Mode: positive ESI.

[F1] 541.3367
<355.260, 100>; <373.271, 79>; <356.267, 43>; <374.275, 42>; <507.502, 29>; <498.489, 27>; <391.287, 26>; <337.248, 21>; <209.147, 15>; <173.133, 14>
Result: Composition C29H49O9+; not identified further. Much of the strong signal is not assigned to this ion. RT = 5.9 min

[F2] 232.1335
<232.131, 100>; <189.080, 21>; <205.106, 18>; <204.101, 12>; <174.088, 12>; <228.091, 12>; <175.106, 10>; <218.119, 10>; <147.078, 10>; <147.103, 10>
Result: Ion formula probably C14H18NO2+. RT = 5.9 min

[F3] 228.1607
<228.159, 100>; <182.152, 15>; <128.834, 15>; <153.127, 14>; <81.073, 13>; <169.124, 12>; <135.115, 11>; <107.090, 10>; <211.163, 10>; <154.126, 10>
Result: Ion formula probably C12H22NO3+. RT = 5.9 min

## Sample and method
Species: Mus musculus
MS platform: Bruker impact HD (Q-TOF)
Preparation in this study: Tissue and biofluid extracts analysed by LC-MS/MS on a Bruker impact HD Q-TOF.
Sample metadata: material: urine; treatment: poly(I:C) (maternal immune stimulation); time: embryonic day 17.5
Data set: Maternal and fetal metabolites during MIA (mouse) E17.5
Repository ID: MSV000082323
